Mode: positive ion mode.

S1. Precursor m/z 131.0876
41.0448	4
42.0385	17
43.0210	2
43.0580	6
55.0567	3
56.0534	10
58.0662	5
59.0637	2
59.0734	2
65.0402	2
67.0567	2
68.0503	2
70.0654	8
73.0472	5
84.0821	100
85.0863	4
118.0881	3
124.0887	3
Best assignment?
Unassigned.

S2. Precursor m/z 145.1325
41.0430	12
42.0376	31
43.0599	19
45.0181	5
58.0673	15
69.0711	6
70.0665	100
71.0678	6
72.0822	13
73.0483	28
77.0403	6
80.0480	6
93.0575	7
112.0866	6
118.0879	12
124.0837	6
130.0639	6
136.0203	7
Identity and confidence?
Best ion formula, uncertain: C7H17N2O+. Some main peaks are unassigned, so the spectrum may be mixed.

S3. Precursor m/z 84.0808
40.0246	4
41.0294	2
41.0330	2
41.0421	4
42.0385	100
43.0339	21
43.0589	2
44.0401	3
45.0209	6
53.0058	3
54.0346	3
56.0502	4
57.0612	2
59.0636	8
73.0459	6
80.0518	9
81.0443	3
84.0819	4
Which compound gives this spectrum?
Best ion formula, uncertain: C5H10N+. Some main peaks are unassigned, so the spectrum may be mixed.

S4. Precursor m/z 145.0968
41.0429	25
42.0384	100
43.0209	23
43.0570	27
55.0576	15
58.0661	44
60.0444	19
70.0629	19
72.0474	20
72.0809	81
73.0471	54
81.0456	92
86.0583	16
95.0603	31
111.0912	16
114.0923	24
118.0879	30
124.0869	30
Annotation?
Best ion formula, uncertain: C6H13N2O2+. Some main peaks are unassigned, so the spectrum may be mixed.

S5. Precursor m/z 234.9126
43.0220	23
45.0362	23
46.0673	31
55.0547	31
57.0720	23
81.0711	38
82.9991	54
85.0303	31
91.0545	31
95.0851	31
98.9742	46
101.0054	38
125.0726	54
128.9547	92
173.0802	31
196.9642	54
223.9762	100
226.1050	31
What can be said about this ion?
Unassigned.

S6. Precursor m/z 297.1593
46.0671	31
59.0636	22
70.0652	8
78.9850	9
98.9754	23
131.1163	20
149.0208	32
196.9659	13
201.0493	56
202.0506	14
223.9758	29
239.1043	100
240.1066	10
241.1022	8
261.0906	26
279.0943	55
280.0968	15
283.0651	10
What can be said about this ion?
Low-mass fragments fit 70.0652 C4H8N+, 46.0671 C2H8N+.

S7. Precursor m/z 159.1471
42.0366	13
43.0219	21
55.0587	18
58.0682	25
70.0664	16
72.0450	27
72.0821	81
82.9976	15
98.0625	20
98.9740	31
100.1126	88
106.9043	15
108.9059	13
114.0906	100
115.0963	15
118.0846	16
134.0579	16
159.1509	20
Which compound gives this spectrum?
Precursor loses C2H7N to 114.0906.

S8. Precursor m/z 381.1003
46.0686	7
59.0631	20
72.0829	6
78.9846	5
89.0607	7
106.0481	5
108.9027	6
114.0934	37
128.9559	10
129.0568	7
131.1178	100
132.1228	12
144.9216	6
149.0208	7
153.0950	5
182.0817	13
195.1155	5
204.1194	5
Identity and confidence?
Low-mass fragments fit 114.0934 C6H12NO+, 89.0607 C4H9O2+, 72.0829 C4H10N+.

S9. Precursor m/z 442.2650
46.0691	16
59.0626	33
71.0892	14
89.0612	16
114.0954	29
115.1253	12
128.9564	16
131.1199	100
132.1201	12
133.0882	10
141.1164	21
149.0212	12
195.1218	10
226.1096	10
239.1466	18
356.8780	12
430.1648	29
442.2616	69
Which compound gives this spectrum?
Low-mass fragments fit 131.1199 C6H15N2O+, 115.1253 C6H15N2+, 89.0612 C4H9O2+. Commonly read as 89.0612 (polyethylene glycol unit), though other structures fit.

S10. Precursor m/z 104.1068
41.0431	11
42.0377	33
43.0211	5
43.0331	3
43.0572	12
44.0514	5 C2H6N+ (C3H8O lost)
58.0674	16
59.0627	3
59.0779	5
60.0599	3
60.0850	8
68.0515	4
70.0666	100 C4H8N+ (CH6O lost)
71.0525	6
71.0691	6
73.0484	18
77.0391	4
85.0759	4
Best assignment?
Best ion formula, uncertain: C5H14NO+.
Chance of each structure: Choline, C[N+](C)(C)CCO as [M]+ 0.11 | 1-aminopentan-3-ol, CCC(O)CCN as [M+H]+ 0.03 | other 0.86

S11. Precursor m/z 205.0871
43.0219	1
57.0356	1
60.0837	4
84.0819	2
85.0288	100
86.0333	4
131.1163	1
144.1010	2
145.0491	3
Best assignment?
Ranked ion formulas (unconfirmed): C12H13O3+ (score 0.81, explains 51%).

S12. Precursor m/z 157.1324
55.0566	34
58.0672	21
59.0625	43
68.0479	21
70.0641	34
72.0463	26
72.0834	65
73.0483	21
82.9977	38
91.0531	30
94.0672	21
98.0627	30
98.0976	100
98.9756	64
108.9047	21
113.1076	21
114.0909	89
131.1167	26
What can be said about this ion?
Best ion formula, uncertain: C8H17N2O+. This spectrum alone may not be enough to confirm it. Some main peaks are unassigned, so the spectrum may be mixed.

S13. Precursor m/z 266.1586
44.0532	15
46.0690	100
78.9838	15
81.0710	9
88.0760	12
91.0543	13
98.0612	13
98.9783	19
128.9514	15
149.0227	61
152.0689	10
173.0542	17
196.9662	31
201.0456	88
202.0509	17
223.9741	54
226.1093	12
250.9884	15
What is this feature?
Low-mass fragments fit 88.0760 C4H10NO+, 81.0710 C6H9+.

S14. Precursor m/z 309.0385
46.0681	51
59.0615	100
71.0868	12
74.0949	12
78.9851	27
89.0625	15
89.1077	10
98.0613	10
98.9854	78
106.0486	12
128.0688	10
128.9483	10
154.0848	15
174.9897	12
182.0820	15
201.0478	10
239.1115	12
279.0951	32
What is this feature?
Low-mass fragments fit 106.0486 C3H8NO3+, 89.1077 C4H13N2+, 71.0868 C5H11+, 59.0615 C2H7N2+.

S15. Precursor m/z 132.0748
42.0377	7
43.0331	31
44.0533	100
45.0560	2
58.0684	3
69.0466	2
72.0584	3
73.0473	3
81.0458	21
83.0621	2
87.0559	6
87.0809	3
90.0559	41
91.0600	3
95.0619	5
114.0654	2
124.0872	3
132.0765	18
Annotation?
Unknown.

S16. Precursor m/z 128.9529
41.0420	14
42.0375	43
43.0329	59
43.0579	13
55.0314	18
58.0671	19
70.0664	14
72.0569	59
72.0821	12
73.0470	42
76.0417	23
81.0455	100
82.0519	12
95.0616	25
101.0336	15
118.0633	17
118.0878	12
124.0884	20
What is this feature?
Unknown.

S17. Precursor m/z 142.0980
42.0384	18
43.0588	4
44.0531	27
58.0671	9 C3H8N+ (C3H4N2O lost)
70.0675	5
72.0832	6
73.0470	12
80.0504	6 C5H6N+ (CH6N2O lost)
81.0455	100 C4H5N2+ (C2H7NO lost)
82.0506	9
83.0618	8 C4H7N2+ (C2H5NO lost)
90.0555	15
95.0602	23 C5H7N2+ (CH5NO lost)
118.0832	5
124.0868	17 C6H10N3+ (H2O lost)
125.0677	6
132.0744	6
136.0218	4
What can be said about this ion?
Tentatively Histidinol, NC(CO)Cc1c[nH]cn1 (C6H11N3O, [M+H]+).
Chance of each structure for C6H11N3O [M+H]+: Histidinol, NC(CO)Cc1c[nH]cn1 0.56 | other 0.44

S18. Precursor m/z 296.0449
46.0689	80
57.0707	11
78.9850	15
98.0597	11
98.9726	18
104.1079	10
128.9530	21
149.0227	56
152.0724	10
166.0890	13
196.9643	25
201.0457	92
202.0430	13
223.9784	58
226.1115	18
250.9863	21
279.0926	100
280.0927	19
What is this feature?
Precursor loses C2H7N to 250.9863. Low-mass fragments fit 57.0707 C4H9+.

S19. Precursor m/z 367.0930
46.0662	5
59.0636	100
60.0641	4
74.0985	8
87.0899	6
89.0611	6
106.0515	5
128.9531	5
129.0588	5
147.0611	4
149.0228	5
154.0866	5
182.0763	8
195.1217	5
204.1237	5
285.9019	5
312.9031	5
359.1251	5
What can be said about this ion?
Low-mass fragments fit 89.0611 C4H9O2+, 74.0985 C4H12N+, 46.0662 C2H8N+.

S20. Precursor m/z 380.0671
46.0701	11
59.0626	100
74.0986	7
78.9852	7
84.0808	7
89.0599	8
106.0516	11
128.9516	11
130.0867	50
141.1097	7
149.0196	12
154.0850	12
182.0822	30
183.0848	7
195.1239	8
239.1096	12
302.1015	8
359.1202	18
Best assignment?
Low-mass fragments fit 89.0599 C4H9O2+, 84.0808 C5H10N+.

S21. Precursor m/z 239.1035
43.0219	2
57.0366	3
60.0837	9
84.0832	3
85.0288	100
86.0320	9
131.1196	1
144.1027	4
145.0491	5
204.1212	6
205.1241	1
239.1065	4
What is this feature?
Ranked ion formulas (unconfirmed): C11H15N2O4+ (score 0.29, explains 52%); C9H20O5P+ (score 0.19, explains 41%).

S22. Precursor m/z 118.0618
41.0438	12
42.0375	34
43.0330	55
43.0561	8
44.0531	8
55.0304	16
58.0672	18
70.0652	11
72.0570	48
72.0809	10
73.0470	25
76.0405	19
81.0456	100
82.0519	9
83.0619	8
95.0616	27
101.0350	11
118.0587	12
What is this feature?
Best ion formula, uncertain: C3H8N3O2+. Some main peaks are unassigned, so the spectrum may be mixed.

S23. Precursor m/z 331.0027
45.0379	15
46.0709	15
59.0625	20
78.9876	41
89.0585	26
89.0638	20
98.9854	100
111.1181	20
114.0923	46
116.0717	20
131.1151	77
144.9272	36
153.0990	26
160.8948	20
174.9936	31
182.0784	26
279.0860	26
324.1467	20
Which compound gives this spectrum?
Low-mass fragments fit 116.0717 C5H10NO2+, 111.1181 C8H15+, 89.0585 C4H9O2+. Commonly read as 89.0585 (polyethylene glycol unit), though other structures fit.

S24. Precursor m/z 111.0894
42.0381	2
43.0224	14
55.0563	11 C4H7+ (H5N2Na lost)
60.0462	7
70.0649	1
72.0495	4
72.0818	100 C4H10N+ (H2NNa lost)
73.0865	6
What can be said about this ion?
Tentatively Putrescine, NCCCCN (C4H12N2, [M+Na]+).

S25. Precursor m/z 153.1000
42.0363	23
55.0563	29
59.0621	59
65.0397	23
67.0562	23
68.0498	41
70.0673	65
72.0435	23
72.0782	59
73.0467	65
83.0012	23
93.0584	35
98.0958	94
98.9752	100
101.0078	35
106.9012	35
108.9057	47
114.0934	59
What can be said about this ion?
Low-mass fragments fit 114.0934 C6H12NO+, 98.0958 C6H12N+, 72.0435 C3H6NO+, 70.0673 C4H8N+, 59.0621 C2H7N2+, 55.0563 C4H7+. Commonly read as 70.0673 (proline immonium), though other structures fit.
